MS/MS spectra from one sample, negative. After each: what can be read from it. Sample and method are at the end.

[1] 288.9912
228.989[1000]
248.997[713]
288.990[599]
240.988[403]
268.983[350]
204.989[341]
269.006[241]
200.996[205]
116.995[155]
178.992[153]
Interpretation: Likely copper adduct ion: CuC12H11O3Na-. Estimated probability 0.68. The spectrum may be mixed. tR 364 s. CE 40.

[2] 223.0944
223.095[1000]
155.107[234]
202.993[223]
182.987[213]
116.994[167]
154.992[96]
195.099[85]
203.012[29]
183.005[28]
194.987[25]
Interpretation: Composition C10H16NaO4-; not identified further. This ion alone may not settle the call. tR 365 s. CE 40.

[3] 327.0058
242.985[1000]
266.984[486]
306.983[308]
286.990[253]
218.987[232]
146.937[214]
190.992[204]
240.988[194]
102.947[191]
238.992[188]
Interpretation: Likely metal adduct ion. Estimated probability 0.61. The spectrum may be mixed. tR 365 s. CE 40.

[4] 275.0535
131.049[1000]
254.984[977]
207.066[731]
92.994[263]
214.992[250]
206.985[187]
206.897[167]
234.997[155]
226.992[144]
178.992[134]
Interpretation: Composition C12H12NaO6-; not identified further. This ion alone may not settle the call. The spectrum may be mixed. tR 366 s. CE 40.

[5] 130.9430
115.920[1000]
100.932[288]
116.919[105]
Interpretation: Likely inorganic or metal-containing ion. Estimated probability 0.80. tR 366 s. CE 40.

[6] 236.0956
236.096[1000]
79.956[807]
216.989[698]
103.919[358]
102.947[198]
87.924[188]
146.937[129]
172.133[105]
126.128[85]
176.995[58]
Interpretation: C9H18NO4S-; most likely C9H19NO4S as [M-H]-. No structure assigned. The spectrum may be mixed. tR 366 s. CE 40.

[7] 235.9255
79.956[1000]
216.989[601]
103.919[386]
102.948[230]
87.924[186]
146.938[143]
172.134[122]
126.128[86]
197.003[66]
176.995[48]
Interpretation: Likely inorganic or metal-containing ion. Estimated probability 0.80. tR 368 s. CE 40.

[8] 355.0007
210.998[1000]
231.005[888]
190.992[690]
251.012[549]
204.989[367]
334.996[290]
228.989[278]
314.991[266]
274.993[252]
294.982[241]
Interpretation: Likely cobalt adduct ion: CoC9H16N2O7S-. Estimated probability 0.51. The spectrum may be mixed. tR 368 s. CE 40.

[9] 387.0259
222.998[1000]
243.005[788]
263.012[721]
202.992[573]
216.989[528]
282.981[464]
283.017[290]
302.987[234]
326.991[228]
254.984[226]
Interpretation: Neutral losses: C5H8O4 to 254.984. Tentative formulas, best first: C15H10F3N2O5S- (score 0.20, explains 88%). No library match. tR 368 s. CE 40.

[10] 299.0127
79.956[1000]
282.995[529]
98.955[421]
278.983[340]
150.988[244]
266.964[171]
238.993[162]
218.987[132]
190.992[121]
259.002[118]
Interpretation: Likely inorganic or metal-containing ion. This scan alone may not settle the call. Estimated probability 0.78. The spectrum may be mixed. tR 369 s. CE 40.

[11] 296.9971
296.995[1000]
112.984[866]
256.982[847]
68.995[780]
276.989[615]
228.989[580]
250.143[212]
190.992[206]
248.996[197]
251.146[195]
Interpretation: Best ion formula, uncertain: C8H4F3N2O7-. This ion alone may not settle the call. Estimated probability 0.89. tR 369 s. CE 40.
Assigned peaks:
- m/z 68.995 CF3-
- m/z 112.984 C2F3O2-
- m/z 276.989 C8H3F2N2O7- (HF lost)
- m/z 296.995 C8H4F3N2O7- precursor

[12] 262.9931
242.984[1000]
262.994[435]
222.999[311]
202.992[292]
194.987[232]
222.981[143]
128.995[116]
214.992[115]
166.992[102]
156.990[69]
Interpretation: Best ion formula, uncertain: C6H3F7NaO2-. This ion alone may not settle the call. Estimated probability 0.75. tR 369 s. CE 40.
Assigned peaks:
- m/z 194.987 C4HF6O2- (C2H2FNa lost)
- m/z 202.992 C6HF6O- (H2FNaO lost)
- m/z 214.992 C4H2F7O2- (C2HNa lost)
- m/z 222.999 C6H2F7O- (HNaO lost)
- m/z 242.984 C6H2F6NaO2- (HF lost)

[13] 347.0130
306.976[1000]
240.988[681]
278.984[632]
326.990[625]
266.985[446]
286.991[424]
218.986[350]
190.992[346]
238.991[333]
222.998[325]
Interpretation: Likely metal adduct ion. This scan alone may not settle the call. Estimated probability 0.69. The spectrum may be mixed. tR 370 s. CE 40.

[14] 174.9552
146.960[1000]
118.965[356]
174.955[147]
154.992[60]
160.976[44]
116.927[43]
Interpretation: Likely inorganic or metal-containing ion. This scan alone may not settle the call. Estimated probability 0.78. tR 370 s. CE 40.

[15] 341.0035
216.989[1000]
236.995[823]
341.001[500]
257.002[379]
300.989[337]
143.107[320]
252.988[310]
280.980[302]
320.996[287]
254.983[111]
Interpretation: Neutral losses: HF to 320.996, C2H4O2 to 280.980. No formula scored well. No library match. tR 371 s. CE 40.

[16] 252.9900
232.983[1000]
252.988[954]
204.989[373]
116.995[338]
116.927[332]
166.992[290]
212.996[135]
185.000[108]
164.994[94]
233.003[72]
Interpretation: Likely copper adduct ion: CuC9H11O3Na-. Estimated probability 0.60. tR 371 s. CE 40.

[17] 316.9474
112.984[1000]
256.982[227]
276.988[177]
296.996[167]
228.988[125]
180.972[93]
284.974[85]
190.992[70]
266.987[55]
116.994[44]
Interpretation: Likely salt cluster ion: C5HO6F6Na2-. Estimated probability 0.86. tR 372 s. CE 40.

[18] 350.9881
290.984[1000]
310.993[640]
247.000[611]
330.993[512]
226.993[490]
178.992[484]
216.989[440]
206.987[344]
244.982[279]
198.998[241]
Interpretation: No formula scored well. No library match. The spectrum may be mixed. tR 372 s. CE 40.

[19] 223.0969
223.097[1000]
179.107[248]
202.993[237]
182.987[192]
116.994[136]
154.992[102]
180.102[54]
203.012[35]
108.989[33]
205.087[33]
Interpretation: Composition C12H15O4-; not identified further. tR 372 s. CE 40.

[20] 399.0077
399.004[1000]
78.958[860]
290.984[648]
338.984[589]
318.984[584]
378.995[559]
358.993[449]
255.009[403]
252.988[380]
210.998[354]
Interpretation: Neutral losses: C2H4O2 to 338.984. Tentative formulas, best first: C11H16N2O8PS2- (score 0.44, explains 85%). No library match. The spectrum may be mixed. tR 373 s. CE 40.

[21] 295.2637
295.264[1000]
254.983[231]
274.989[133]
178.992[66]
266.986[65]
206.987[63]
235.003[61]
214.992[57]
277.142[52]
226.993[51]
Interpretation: C19H35O2-; most likely C19H36O2 as [M-H]-. No structure assigned. The spectrum may be mixed. tR 374 s. CE 40.

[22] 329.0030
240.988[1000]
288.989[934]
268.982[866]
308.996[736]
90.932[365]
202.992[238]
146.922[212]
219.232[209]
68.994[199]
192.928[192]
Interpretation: Neutral losses: HF to 308.996, C2H4O2 to 268.982. No formula scored well. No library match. tR 375 s. CE 40.

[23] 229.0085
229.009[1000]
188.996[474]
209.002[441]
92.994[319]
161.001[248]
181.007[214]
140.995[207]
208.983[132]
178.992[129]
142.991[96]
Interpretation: Neutral losses: HF to 209.002. No formula scored well. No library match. tR 376 s. CE 40.

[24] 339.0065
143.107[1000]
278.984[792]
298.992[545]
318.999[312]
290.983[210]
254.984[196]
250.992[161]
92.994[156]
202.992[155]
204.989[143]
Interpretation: Neutral losses: HF to 318.999, C2H4O2 to 278.984. No formula scored well. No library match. The spectrum may be mixed. tR 376 s. CE 40.

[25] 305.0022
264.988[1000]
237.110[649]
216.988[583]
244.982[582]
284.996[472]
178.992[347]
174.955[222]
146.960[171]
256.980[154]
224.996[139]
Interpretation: Likely metal adduct ion. Estimated probability 0.66. The spectrum may be mixed. tR 376 s. CE 40.

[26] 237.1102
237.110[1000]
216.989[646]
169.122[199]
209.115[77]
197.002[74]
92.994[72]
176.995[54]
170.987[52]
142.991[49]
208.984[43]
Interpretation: Composition C11H18NaO4-; not identified further. This ion alone may not settle the call. The spectrum may be mixed. tR 376 s. CE 40.

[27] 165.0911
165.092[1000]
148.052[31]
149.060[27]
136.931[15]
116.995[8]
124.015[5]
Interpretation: C10H13O2-; most likely C10H14O2 as [M-H]-. No structure assigned. tR 377 s. CE 40.

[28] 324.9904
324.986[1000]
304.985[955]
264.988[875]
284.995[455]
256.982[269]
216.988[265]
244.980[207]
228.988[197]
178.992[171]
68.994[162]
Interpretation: Likely metal adduct ion. Estimated probability 0.73. The spectrum may be mixed. tR 379 s. CE 40.

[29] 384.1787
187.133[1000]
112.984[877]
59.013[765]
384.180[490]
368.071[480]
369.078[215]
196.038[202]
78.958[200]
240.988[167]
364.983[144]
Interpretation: Composition C15H31NO8P-; not identified further. tR 379 s. CE 40.

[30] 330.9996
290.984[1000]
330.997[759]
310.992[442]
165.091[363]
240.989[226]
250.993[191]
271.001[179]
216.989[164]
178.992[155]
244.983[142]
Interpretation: Likely metal adduct ion. Estimated probability 0.56. The spectrum may be mixed. tR 379 s. CE 40.

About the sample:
Species: Edwardsiella tarda
Mass spectrometer: Agilent 6470A
Treatment: control (no arginine)
Time: 5 h
Medium: M9 minimal medium
Material: Bacterial cells
Strain: ATCC 15947
This injection: sample source: Wild-type
Title: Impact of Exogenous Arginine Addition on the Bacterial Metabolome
